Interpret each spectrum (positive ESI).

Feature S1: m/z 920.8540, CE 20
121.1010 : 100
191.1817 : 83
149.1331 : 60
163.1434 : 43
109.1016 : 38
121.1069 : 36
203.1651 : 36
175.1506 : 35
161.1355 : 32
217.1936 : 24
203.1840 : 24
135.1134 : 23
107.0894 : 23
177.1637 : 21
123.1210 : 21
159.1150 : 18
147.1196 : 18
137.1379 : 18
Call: Low-mass fragments fit 163.1434 C7H19N2O2+, 109.1016 C8H13+. Retention 523 s.

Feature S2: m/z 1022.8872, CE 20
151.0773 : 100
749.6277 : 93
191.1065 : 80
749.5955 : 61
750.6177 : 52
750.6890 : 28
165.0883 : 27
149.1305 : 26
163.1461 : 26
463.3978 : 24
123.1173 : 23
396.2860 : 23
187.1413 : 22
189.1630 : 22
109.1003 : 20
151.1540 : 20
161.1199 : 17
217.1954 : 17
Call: No annotation. Retention 532 s.

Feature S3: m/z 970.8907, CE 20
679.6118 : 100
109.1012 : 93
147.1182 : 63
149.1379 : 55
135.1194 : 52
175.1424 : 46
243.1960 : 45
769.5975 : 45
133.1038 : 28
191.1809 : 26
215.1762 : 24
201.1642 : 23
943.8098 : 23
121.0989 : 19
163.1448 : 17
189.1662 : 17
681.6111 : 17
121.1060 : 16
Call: Low-mass fragments fit 109.1012 C8H13+. Retention 528 s.

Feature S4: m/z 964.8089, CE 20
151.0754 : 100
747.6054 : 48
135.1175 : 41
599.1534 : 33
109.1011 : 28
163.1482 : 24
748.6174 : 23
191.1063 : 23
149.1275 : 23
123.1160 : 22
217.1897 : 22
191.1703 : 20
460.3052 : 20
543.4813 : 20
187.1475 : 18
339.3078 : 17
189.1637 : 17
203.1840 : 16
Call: Low-mass fragments fit 163.1482 C12H19+, 109.1011 C8H13+. Retention 529 s.

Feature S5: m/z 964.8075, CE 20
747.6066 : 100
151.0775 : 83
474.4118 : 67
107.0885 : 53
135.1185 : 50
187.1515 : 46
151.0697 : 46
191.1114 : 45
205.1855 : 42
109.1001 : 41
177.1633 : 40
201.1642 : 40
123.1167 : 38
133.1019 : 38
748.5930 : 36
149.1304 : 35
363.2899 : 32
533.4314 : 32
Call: No confident match or formula. Retention 524 s.

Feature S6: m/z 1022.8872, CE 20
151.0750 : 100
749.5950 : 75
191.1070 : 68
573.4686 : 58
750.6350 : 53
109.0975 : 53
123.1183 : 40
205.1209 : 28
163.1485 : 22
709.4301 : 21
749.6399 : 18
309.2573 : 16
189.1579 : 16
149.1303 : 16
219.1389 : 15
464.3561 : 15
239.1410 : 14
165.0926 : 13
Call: Low-mass fragments fit 163.1485 C12H19+. Retention 532 s.

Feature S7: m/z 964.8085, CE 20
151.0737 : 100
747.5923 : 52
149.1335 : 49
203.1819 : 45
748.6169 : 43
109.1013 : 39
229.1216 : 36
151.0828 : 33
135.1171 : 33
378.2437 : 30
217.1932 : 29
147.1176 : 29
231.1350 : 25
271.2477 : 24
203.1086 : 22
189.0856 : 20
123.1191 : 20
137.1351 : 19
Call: Low-mass fragments fit 147.1176 C11H15+, 109.1013 C8H13+. Retention 532 s.

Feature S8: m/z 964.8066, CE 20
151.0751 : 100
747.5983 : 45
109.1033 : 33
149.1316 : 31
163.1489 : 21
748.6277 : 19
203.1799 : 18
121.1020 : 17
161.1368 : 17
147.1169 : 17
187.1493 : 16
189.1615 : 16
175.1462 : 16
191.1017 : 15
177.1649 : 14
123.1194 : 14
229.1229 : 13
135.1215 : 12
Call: Low-mass fragments fit 163.1489 C12H19+, 147.1169 C11H15+. Retention 527 s.

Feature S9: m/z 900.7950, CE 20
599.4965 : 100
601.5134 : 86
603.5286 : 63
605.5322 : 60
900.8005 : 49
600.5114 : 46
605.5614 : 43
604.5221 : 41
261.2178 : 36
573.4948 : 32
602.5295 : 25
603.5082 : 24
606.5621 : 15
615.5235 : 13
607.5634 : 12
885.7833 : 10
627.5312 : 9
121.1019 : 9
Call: Ion formula C57H106NO6+; adduct and structure open. A better scan would help confirm this. Retention 523 s.

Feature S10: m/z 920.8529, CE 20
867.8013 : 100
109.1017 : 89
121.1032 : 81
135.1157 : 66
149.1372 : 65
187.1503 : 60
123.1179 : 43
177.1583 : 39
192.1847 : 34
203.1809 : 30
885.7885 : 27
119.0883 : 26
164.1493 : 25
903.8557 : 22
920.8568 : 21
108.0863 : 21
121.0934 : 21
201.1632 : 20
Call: Low-mass fragments fit 109.1017 C8H13+. Retention 524 s.

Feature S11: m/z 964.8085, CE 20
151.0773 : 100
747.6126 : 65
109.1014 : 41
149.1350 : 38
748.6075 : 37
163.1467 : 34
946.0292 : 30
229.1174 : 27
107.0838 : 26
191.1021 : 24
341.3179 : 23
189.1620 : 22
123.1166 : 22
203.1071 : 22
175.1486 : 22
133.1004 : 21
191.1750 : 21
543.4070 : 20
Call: Low-mass fragments fit 109.1014 C8H13+. Retention 532 s.

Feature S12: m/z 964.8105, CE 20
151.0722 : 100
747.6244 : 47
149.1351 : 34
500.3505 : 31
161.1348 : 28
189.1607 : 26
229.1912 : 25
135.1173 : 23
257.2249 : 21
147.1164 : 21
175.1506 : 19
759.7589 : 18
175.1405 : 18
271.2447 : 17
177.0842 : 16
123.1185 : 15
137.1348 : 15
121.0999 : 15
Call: Low-mass fragments fit 147.1164 C11H15+. Retention 525 s.

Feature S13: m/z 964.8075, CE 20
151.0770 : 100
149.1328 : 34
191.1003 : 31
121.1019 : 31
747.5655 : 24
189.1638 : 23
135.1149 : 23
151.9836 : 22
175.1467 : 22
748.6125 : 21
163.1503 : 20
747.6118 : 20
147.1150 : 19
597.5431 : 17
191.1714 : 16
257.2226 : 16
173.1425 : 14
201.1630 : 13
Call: Unknown. Retention 526 s.

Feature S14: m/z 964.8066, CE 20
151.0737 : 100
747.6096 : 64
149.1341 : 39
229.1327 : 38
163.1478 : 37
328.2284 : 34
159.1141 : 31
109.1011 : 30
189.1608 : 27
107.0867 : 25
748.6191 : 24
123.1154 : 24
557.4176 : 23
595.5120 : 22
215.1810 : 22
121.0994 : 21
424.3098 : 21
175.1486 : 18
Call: Low-mass fragments fit 163.1478 C12H19+, 109.1011 C8H13+, 107.0867 C8H11+. Retention 528 s.

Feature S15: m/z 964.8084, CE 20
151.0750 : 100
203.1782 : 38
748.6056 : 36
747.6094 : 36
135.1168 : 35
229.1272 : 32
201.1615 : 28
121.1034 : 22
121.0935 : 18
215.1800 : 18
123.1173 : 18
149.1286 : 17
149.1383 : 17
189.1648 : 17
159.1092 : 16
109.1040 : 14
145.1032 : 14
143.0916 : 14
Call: Low-mass fragments fit 143.0916 C5H11N4O+. Retention 526 s.

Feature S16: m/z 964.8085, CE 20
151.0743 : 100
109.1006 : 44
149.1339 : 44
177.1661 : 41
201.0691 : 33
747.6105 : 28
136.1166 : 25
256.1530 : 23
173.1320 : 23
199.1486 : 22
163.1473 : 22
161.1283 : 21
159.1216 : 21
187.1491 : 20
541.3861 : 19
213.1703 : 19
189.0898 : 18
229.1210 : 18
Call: Unassigned. Retention 533 s.

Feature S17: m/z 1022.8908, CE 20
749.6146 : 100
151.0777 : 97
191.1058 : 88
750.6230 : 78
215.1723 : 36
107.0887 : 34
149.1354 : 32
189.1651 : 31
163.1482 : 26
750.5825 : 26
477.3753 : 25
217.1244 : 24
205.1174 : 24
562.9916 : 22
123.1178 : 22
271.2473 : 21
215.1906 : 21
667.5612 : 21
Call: Low-mass fragments fit 163.1482 C12H19+. Retention 530 s.

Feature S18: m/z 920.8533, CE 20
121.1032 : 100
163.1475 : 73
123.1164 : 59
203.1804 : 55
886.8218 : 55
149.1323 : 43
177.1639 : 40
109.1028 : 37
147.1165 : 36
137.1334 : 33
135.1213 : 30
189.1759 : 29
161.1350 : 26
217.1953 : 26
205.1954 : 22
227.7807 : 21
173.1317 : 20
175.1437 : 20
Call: Low-mass fragments fit 147.1165 C11H15+, 137.1334 C10H17+. Retention 524 s.

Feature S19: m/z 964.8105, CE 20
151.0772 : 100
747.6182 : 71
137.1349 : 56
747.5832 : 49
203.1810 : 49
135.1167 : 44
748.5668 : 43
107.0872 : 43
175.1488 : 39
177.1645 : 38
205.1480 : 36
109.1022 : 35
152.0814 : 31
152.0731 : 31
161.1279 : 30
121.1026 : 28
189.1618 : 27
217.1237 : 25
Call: Low-mass fragments fit 109.1022 C8H13+. Retention 525 s.

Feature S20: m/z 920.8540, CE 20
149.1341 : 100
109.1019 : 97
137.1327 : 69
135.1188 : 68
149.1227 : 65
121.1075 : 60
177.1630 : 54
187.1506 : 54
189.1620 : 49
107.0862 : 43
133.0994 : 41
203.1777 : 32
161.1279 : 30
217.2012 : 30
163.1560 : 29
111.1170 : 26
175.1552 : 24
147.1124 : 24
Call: Low-mass fragments fit 163.1560 C6H19N4O+, 147.1124 C6H15N2O2+, 137.1327 C10H17+, 111.1170 C8H15+, 109.1019 C8H13+, 107.0862 C8H11+. Retention 523 s.

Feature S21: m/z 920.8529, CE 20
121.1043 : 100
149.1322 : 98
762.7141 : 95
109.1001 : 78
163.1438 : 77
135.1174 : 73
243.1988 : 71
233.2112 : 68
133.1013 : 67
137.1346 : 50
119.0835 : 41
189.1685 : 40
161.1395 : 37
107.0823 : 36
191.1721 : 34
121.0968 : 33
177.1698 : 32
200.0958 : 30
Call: Low-mass fragments fit 163.1438 C7H19N2O2+, 161.1395 C6H17N4O+. Retention 524 s.

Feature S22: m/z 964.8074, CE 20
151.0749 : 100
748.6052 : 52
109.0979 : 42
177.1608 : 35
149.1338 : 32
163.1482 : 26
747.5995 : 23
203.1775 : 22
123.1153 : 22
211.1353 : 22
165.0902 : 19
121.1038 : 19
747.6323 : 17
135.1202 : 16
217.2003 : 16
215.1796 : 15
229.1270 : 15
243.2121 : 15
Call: Low-mass fragments fit 163.1482 C12H19+. Retention 530 s.

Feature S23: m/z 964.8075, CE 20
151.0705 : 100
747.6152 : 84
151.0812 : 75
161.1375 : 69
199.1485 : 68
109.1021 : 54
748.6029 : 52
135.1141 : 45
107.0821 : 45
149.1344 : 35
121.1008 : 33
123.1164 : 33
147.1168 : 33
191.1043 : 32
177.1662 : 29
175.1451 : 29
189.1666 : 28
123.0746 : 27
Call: Low-mass fragments fit 147.1168 C11H15+, 109.1021 C8H13+. Retention 526 s.

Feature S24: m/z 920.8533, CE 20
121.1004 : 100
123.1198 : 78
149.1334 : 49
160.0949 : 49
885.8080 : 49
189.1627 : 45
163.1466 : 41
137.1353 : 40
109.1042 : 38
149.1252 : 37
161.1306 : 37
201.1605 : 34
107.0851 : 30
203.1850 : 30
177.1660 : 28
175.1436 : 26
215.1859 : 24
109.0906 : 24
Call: Low-mass fragments fit 107.0851 C8H11+. Retention 525 s.

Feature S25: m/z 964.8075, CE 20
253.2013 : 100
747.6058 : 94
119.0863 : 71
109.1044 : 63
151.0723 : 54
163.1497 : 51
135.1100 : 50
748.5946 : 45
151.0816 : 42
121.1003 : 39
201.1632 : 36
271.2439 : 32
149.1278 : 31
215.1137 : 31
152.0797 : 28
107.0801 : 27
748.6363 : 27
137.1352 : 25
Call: Low-mass fragments fit 119.0863 C9H11+. Retention 524 s.

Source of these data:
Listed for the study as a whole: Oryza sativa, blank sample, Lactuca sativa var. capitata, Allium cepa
Acquired on: Waters Xevo G2 Q-Tof
Sample metadata: tissue: leaf; organism: Laurus nobilis
Data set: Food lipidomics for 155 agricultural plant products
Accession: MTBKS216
